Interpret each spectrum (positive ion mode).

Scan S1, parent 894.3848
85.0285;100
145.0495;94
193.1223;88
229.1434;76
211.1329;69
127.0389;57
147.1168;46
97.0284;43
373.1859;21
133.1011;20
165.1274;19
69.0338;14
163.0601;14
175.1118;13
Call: Tentative composition C36H64NO24+. Observed at 3.8 min.
Assigned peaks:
373.1859 = C18H29O8+
229.1434 = C12H21O4+
211.1329 = C12H19O3+
193.1223 = C12H17O2+
175.1118 = C12H15O+
165.1274 = C11H17O+
163.0601 = C6H11O5+
147.1168 = C11H15+
145.0495 = C6H9O4+
127.0389 = C6H7O3+
97.0284 = C5H5O2+
85.0285 = C4H5O2+
69.0338 = C4H5O+

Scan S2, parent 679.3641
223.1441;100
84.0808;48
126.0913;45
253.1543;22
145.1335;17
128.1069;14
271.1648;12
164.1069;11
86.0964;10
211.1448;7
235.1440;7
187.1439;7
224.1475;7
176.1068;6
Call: Ranked ion formulas (unconfirmed): C31H55N2O14+ (96% of fragment height). Assuming C31H55N2O14+: assigned ions: 271.1648 C13H23N2O4+, 253.1543 C13H21N2O3+, 235.1440 C13H19N2O2+, 223.1441 C12H19N2O2+, 211.1448 C11H19N2O2+, 187.1439 C9H19N2O2+, 176.1068 C11H14NO+, 164.1069 C10H14NO+, 145.1335 C7H17N2O+, 128.1069 C7H14NO+, 126.0913 C7H12NO+, 86.0964 C5H12N+, 84.0808 C5H10N+. Observed at 4.1 min.

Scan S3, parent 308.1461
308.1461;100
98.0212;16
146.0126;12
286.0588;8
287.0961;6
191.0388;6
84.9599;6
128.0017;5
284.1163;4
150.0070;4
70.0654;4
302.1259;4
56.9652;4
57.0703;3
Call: Tentative composition C14H23NNaO5+. Another ion of the same compound would help confirm this. Observed at 4.4 min.

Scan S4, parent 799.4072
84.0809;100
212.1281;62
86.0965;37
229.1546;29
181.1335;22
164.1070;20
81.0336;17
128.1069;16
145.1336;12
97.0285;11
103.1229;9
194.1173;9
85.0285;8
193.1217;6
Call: Small ions: 164.1070 C10H14NO+, 145.1336 C7H17N2O+, 128.1069 C7H14NO+, 103.1229 C5H15N2+, 97.0285 C5H5O2+, 86.0965 C5H12N+, 85.0285 C4H5O2+, 84.0809 C5H10N+, 81.0336 C5H5O+. Observed at 4.3 min.

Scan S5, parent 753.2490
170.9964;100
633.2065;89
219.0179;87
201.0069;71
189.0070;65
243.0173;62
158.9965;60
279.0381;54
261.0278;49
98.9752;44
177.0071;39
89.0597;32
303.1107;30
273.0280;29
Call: Small ions: 89.0597 C4H9O2+. Observed at 4.0 min.

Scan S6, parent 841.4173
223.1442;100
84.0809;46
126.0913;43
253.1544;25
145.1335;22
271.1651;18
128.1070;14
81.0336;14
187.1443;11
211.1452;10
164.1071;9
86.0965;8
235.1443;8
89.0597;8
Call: Small ions: 164.1071 C10H14NO+, 145.1335 C7H17N2O+, 128.1070 C7H14NO+, 126.0913 C7H12NO+, 89.0597 C4H9O2+, 86.0965 C5H12N+, 84.0809 C5H10N+, 81.0336 C5H5O+. Observed at 4.0 min.

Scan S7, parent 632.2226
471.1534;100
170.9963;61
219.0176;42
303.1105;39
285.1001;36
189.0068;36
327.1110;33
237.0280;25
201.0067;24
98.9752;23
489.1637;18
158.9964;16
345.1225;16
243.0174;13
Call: Unassigned. Observed at 4.1 min.

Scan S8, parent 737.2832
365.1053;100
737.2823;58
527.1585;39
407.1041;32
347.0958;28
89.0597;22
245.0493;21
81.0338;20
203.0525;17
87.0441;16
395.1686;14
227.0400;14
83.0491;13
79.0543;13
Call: Tentative composition C30H50NaO19+. Another ion of the same compound would help confirm this. Observed at 3.4 min.
Assigned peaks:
737.2823 = precursor
407.1041 = C12H23O15+
365.1053 = C12H22NaO11+
245.0493 = C6H13O10+
227.0400 = C6H11O9+
203.0525 = C6H12NaO6+
89.0597 = C4H9O2+
87.0441 = C4H7O2+
83.0491 = C5H7O+
81.0338 = C5H5O+
79.0543 = C6H7+

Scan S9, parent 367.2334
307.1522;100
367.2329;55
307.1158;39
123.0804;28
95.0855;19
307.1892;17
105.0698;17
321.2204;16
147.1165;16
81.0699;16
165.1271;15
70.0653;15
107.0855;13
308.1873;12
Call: Small ions: 147.1165 C11H15+, 123.0804 C8H11O+, 107.0855 C8H11+, 105.0698 C8H9+, 95.0855 C7H11+, 81.0699 C6H9+, 70.0653 C4H8N+. Observed at 4.5 min.

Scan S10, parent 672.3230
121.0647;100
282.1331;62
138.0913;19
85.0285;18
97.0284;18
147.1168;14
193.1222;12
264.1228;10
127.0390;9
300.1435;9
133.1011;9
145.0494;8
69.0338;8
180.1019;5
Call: Tentative composition C32H50NO14+. Observed at 4.3 min.
Assigned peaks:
300.1435 = C14H22NO6+
282.1331 = C14H20NO5+
264.1228 = C14H18NO4+
193.1222 = C12H17O2+
180.1019 = C10H14NO2+
147.1168 = C11H15+
145.0494 = C6H9O4+
138.0913 = C8H12NO+
127.0390 = C6H7O3+
121.0647 = C8H9O+
97.0284 = C5H5O2+
85.0285 = C4H5O2+
69.0338 = C4H5O+

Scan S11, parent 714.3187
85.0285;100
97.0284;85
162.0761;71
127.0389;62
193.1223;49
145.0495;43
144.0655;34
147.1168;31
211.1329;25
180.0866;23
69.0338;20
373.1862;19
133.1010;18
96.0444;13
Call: Tentative composition C30H52NO18+. Observed at 3.6 min.
Assigned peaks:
373.1862 = C18H29O8+
211.1329 = C12H19O3+
193.1223 = C12H17O2+
180.0866 = C6H14NO5+
162.0761 = C6H12NO4+
147.1168 = C11H15+
145.0495 = C6H9O4+
144.0655 = C6H10NO3+
127.0389 = C6H7O3+
97.0284 = C5H5O2+
96.0444 = C5H6NO+
85.0285 = C4H5O2+
69.0338 = C4H5O+

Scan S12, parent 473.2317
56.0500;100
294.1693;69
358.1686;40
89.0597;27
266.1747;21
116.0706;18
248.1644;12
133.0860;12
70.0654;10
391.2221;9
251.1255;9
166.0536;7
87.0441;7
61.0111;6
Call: Small ions: 116.0706 C5H10NO2+, 89.0597 C4H9O2+, 87.0441 C4H7O2+, 70.0654 C4H8N+, 56.0500 C3H6N+. Ranked ion formulas (unconfirmed): C22H37N2O7S+ (96% of fragment height). Observed at 4.2 min.

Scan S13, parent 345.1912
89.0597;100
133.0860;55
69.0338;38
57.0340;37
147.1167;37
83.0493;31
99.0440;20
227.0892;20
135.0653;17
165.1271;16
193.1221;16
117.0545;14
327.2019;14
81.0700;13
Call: Neutral losses: C6H12O6 to 165.1271. Small ions: 165.1271 C11H17O+, 147.1167 C11H15+, 135.0653 C5H11O4+, 117.0545 C5H9O3+, 99.0440 C5H7O2+, 89.0597 C4H9O2+, 83.0493 C5H7O+, 81.0700 C6H9+, 69.0338 C4H5O+, 57.0340 C3H5O+. Ranked ion formulas (unconfirmed): C17H29O7+ (88% of fragment height). Observed at 4.3 min.

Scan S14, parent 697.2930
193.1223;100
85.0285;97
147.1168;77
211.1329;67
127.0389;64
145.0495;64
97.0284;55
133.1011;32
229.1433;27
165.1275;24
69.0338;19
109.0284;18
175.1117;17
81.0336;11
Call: Tentative composition C30H49O18+. Observed at 4.0 min.
Assigned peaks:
229.1433 = C12H21O4+
211.1329 = C12H19O3+
193.1223 = C12H17O2+
175.1117 = C12H15O+
165.1275 = C11H17O+
147.1168 = C11H15+
145.0495 = C6H9O4+
127.0389 = C6H7O3+
109.0284 = C6H5O2+
97.0284 = C5H5O2+
85.0285 = C4H5O2+
81.0336 = C5H5O+
69.0338 = C4H5O+

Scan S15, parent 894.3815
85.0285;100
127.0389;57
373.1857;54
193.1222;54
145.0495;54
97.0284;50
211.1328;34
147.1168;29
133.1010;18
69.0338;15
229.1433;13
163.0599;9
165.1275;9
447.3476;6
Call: Tentative composition C36H64NO24+. Observed at 3.3 min.
Assigned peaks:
447.3476 = C28H47O4+
373.1857 = C18H29O8+
229.1433 = C12H21O4+
211.1328 = C12H19O3+
193.1222 = C12H17O2+
165.1275 = C11H17O+
163.0599 = C6H11O5+
147.1168 = C11H15+
145.0495 = C6H9O4+
127.0389 = C6H7O3+
97.0284 = C5H5O2+
85.0285 = C4H5O2+
69.0338 = C4H5O+

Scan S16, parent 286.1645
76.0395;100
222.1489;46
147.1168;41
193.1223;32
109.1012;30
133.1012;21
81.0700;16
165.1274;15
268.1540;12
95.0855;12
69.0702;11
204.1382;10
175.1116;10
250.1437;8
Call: Tentatively the lipid FA 12:2;O2 amide of glycine (C14H23NO5, [M+H]+). Observed at 4.3 min.
Assigned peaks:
268.1540 = C14H22NO4+ (H2O lost)
250.1437 = C14H20NO3+ (2 H2O lost)
222.1489 = C13H20NO2+ (CH2O2 + H2O lost)
204.1382 = C13H18NO+ (CH6O4 lost)
193.1223 = C12H17O2+ (C2H7NO3 lost)
175.1116 = C12H15O+
165.1274 = C11H17O+
147.1168 = C11H15+
109.1012 = C8H13+
95.0855 = C7H11+
81.0700 = C6H9+
76.0395 = C2H6NO2+
69.0702 = C5H9+

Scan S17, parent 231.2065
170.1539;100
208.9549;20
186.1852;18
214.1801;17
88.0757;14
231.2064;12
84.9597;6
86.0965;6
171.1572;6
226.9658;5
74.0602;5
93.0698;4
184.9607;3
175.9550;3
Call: C12H27N2O2+; most likely C12H26N2O2 as [M+H]+. No structure assigned. Observed at 3.4 min.
Assigned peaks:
231.2064 = precursor
214.1801 = C12H24NO2+ (NH3 lost)
186.1852 = C11H24NO+ (CH3NO lost)
170.1539 = C10H20NO+ (C2H7NO lost)
93.0698 = C7H9+
88.0757 = C4H10NO+
86.0965 = C5H12N+
74.0602 = C3H8NO+
Ranked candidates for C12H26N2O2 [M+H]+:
N-[2-(2-hydroxyethylamino)ethyl]octanamide, CCCCCCCC(=O)NCCNCCO 20%
none of these 80%

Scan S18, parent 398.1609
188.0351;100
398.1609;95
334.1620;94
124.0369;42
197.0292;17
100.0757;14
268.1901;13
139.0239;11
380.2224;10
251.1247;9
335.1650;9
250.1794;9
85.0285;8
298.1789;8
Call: Small ions: 100.0757 C5H10NO+, 85.0285 C4H5O2+. Ranked ion formulas (unconfirmed): C17H29NNaO6S+ (92% of fragment height). Observed at 4.2 min.

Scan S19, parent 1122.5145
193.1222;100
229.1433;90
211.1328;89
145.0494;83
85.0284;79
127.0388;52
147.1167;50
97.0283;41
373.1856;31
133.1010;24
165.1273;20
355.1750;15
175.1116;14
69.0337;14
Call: Small ions: 165.1273 C11H17O+, 147.1167 C11H15+, 127.0388 C6H7O3+, 97.0283 C5H5O2+, 85.0284 C4H5O2+, 69.0337 C4H5O+. Observed at 4.1 min.

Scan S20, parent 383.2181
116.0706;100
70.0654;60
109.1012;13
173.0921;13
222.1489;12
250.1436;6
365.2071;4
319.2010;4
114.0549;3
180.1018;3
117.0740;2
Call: Tentative composition C19H31N2O6+. Observed at 4.4 min.
Assigned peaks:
365.2071 = C19H29N2O5+ (H2O lost)
250.1436 = C14H20NO3+
222.1489 = C13H20NO2+
173.0921 = C7H13N2O3+
116.0706 = C5H10NO2+
109.1012 = C8H13+
70.0654 = C4H8N+

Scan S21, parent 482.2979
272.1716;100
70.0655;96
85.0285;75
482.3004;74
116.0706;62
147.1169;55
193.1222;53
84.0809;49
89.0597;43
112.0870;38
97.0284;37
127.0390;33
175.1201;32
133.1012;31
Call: Small ions: 147.1169 C11H15+, 127.0390 C6H7O3+, 116.0706 C5H10NO2+, 112.0870 C5H10N3+, 97.0284 C5H5O2+, 89.0597 C4H9O2+, 85.0285 C4H5O2+, 84.0809 C5H10N+, 70.0655 C4H8N+. Observed at 4.2 min.

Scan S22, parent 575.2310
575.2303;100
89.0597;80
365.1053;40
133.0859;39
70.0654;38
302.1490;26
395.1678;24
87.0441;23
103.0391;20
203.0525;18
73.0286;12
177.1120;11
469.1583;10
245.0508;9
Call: Neutral losses: C6H12O6 to 395.1678. Small ions: 103.0391 C4H7O3+, 89.0597 C4H9O2+, 87.0441 C4H7O2+, 73.0286 C3H5O2+, 70.0654 C4H8N+. Observed at 3.8 min.

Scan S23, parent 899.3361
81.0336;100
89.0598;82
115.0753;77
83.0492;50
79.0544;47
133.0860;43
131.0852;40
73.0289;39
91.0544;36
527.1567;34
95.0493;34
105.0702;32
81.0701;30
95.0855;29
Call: Tentative composition C36H60NaO24+. Another ion of the same compound would help confirm this. Observed at 3.8 min.
Assigned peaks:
527.1567 = C18H32NaO16+
131.0852 = C10H11+
115.0753 = C6H11O2+
105.0702 = C8H9+
95.0855 = C7H11+
95.0493 = C6H7O+
91.0544 = C7H7+
89.0598 = C4H9O2+
83.0492 = C5H7O+
81.0701 = C6H9+
81.0336 = C5H5O+
79.0544 = C6H7+
73.0289 = C3H5O2+

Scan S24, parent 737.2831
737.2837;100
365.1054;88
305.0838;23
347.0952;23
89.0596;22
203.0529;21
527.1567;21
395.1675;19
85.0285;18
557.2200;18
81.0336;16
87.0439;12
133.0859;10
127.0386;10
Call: Tentative composition C30H50NaO19+. Another ion of the same compound would help confirm this. Observed at 3.9 min.
Assigned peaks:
737.2837 = precursor
557.2200 = C24H38NaO13+
527.1567 = C18H32NaO16+
395.1675 = C18H28NaO8+
365.1054 = C12H22NaO11+
347.0952 = C12H20NaO10+
305.0838 = C10H18NaO9+
203.0529 = C6H12NaO6+
127.0386 = C6H7O3+
89.0596 = C4H9O2+
87.0439 = C4H7O2+
85.0285 = C4H5O2+
81.0336 = C5H5O+

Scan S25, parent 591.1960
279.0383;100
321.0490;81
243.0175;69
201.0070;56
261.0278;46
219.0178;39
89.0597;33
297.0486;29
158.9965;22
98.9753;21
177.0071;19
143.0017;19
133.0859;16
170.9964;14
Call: Small ions: 89.0597 C4H9O2+. Observed at 3.8 min.

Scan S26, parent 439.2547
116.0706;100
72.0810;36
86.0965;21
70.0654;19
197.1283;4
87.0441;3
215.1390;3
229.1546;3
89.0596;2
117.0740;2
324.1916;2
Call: C21H35N4O6+; most likely C21H34N4O6 as [M+H]+. No structure assigned. Observed at 3.0 min.
Assigned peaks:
197.1283 = C10H17N2O2+
116.0706 = C5H10NO2+
86.0965 = C5H12N+
72.0810 = C4H10N+
70.0654 = C4H8N+

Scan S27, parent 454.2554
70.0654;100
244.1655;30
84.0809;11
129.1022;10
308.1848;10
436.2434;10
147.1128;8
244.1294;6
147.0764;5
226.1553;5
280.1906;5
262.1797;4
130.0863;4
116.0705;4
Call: Tentative composition C22H36N3O7+. Observed at 4.3 min.
Assigned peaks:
436.2434 = C22H34N3O6+ (H2O lost)
308.1848 = C17H26NO4+
280.1906 = C16H26NO3+
262.1797 = C16H24NO2+
244.1655 = C11H22N3O3+
244.1294 = C10H18N3O4+
226.1553 = C11H20N3O2+
147.1128 = C6H15N2O2+
147.0764 = C5H11N2O3+
130.0863 = C6H12NO2+
129.1022 = C6H13N2O+
84.0809 = C5H10N+
70.0654 = C4H8N+

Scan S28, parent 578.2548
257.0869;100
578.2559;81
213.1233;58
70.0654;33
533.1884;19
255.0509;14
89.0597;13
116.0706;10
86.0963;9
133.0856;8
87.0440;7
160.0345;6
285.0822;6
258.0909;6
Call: Small ions: 116.0706 C5H10NO2+, 89.0597 C4H9O2+, 87.0440 C4H7O2+, 86.0963 C5H12N+, 70.0654 C4H8N+. Observed at 2.8 min.

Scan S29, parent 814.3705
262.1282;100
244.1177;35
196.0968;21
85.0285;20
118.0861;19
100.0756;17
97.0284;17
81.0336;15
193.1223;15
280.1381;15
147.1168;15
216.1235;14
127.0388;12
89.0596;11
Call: Small ions: 147.1168 C11H15+, 127.0388 C6H7O3+, 118.0861 C5H12NO2+, 100.0756 C5H10NO+, 97.0284 C5H5O2+, 89.0596 C4H9O2+, 85.0285 C4H5O2+, 81.0336 C5H5O+. Observed at 4.0 min.

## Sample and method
Organism or sample type: Homo sapiens
MS platform: Q Exactive
Study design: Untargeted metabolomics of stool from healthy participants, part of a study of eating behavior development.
Material: stool
Method: C18 RP-UHPLC, Q Exactive, positive mode
Clinical group: healthy
Extract: ethanol-water (9:1)
Project: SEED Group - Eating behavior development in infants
Keywords: Metabolomics
